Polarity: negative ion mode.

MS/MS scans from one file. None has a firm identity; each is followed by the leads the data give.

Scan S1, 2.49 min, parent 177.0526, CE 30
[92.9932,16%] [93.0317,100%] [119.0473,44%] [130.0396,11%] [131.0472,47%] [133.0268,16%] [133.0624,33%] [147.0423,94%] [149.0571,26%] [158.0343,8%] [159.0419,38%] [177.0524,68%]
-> Mass differences fit H2O to 159.0419, CH2O to 147.0423, CO2 to 133.0624, CH2O2 to 131.0472.

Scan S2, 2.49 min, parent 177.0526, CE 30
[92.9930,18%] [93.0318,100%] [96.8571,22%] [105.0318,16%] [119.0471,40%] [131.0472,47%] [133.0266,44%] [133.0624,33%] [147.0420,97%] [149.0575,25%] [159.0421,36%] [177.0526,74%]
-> Mass differences fit H2O to 159.0421, CH2O to 147.0420, CO2 to 133.0624, CH2O2 to 131.0472.

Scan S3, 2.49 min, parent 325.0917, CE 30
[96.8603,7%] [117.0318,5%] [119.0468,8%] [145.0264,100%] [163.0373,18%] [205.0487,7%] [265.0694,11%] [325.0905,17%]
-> Tentative composition C15H17O8-. This ion alone may not settle the call. Much of the strong signal is not assigned to this ion.

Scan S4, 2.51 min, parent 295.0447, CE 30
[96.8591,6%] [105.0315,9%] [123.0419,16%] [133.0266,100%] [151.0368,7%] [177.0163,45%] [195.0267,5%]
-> C13H11O8-; most likely C13H12O8 as [M-H]-. No structure assigned. Much of the strong signal is not assigned to this ion.

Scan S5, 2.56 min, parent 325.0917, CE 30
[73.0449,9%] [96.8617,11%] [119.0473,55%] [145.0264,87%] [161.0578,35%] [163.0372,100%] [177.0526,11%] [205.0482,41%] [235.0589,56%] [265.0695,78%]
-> Tentative composition C15H17O8-. This ion alone may not settle the call. Much of the strong signal is not assigned to this ion.

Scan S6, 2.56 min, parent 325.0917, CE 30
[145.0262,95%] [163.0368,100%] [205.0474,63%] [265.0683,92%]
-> Tentative composition C15H17O8-. This ion alone may not settle the call. Much of the strong signal is not assigned to this ion.

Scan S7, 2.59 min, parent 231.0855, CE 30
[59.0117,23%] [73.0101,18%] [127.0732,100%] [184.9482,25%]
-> Tentative composition C10H15O6-. A better scan would help confirm this. Much of the strong signal is not assigned to this ion.

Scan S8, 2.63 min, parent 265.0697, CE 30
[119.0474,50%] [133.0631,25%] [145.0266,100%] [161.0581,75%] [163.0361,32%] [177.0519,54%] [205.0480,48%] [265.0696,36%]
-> Formula candidates: C7H14N4O5P- 0.09. Mass differences fit C2H4O2 to 205.0480.

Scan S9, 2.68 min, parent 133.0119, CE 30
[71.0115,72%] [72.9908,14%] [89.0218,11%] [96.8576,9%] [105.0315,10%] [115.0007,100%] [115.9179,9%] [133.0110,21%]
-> Mass differences fit H2O to 115.0007, CO2 to 89.0218, C2H4O2 to 72.9908.

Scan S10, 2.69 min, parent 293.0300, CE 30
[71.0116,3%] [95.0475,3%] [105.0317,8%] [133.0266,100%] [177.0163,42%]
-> Composition C13H9O8-; not identified further. A better scan would help confirm this. Much of the strong signal is not assigned to this ion.

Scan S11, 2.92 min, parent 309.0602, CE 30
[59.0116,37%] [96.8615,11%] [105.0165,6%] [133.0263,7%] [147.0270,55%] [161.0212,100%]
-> Composition C14H13O8-; not identified further. A better scan would help confirm this. Much of the strong signal is not assigned to this ion.

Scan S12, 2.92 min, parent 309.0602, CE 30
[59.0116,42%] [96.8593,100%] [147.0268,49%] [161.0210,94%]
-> Composition C14H13O8-; not identified further. A better scan would help confirm this. Much of the strong signal is not assigned to this ion.

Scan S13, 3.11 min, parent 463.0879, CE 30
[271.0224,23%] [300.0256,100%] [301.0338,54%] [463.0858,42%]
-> [M-H]- of C21H20O12; probably Hyperoside, O=c1c(OC2OC(CO)C(O)C(O)C2O)c(-c2ccc(O)c(O)c2)oc2cc(O)cc(O)c12 or a near isomer. Class: Flavonoids. Confidence 0.81.
Structure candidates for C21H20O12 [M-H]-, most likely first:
- 0.32 Hyperoside, O=c1c(OC2OC(CO)C(O)C(O)C2O)c(-c2ccc(O)c(O)c2)oc2cc(O)cc(O)c12
- 0.09 Isoquercitroside, O=c1c(OC2OC(C(O)CO)C(O)C2O)c(-c2ccc(O)c(O)c2)oc2cc(O)cc(O)c12
- 0.59 other
Assigned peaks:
- 300.0256: C15H8O7-•
- 301.0338: C15H9O7-
- 463.0858: C21H19O12- (precursor)

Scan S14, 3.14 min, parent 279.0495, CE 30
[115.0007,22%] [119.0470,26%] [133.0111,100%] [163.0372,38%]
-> Tentative composition C13H11O7-. A better scan would help confirm this. Much of the strong signal is not assigned to this ion.

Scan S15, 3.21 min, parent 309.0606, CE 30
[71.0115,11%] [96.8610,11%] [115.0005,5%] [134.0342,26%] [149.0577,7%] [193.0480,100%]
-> Composition C14H13O8-; not identified further. A better scan would help confirm this. Confidence 0.95.
Assigned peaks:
- 193.0480: C10H9O4-

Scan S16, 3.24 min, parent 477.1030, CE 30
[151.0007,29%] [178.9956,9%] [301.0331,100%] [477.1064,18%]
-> C22H21O12-; most likely C22H22O12 as [M-H]-. No structure assigned. Class: Flavonoids. Confidence 0.88.
Structure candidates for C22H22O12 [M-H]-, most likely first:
- 0.12 O=C(OC1C(=O)c2c(O)cc(O)cc2OC1c1cc(O)c(O)c(O)c1)C1CC(O)C(O)C(O)C1
- 0.88 other
Assigned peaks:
- 301.0331: C15H9O7-

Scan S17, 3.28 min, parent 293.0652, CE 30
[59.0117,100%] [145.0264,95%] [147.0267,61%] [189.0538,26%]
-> Tentative composition C14H13O7-. A better scan would help confirm this. Much of the strong signal is not assigned to this ion.

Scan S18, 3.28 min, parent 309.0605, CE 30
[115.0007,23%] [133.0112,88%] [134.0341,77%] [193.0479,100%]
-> Composition C14H13O8-; not identified further. A better scan would help confirm this. Much of the strong signal is not assigned to this ion.

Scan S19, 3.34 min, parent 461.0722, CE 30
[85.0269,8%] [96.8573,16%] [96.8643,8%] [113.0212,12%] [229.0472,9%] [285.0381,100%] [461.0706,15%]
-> [M-H]- of C21H18O12; probably Luteolin 7-glucuronide, O=C(O)C1OC(Oc2cc(O)c3c(=O)cc(-c4ccc(O)c(O)c4)oc3c2)C(O)C(O)C1O or a near isomer. Class: Flavonoids. Confidence 0.89.
Structure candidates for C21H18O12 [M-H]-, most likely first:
- 0.13 Scutellarein-7-glucuronide, O=C(O)C1OC(Oc2cc3oc(-c4ccc(O)cc4)cc(=O)c3c(O)c2O)C(O)C(O)C1O
- 0.10 Luteolin 7-glucuronide, O=C(O)C1OC(Oc2cc(O)c3c(=O)cc(-c4ccc(O)c(O)c4)oc3c2)C(O)C(O)C1O
- 0.03 Luteolin 3'-o-glucuronide, O=C(O)C1OC(Oc2cc(-c3cc(=O)c4c(O)cc(O)cc4o3)ccc2O)C(O)C(O)C1O
- 0.74 other
Assigned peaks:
- 229.0472: C13H9O4-
- 285.0381: C15H9O6-
- 461.0706: C21H17O12- (precursor)

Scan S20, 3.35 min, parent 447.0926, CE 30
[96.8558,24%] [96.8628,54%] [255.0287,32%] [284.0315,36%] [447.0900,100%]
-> Composition C21H19O11-; not identified further.

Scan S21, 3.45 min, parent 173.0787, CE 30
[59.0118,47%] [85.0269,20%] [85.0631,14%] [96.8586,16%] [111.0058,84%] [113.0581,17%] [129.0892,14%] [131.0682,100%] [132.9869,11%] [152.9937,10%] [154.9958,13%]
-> Mass differences fit C2H2O to 131.0682, CO2 to 129.0892, C2H4O2 to 113.0581.
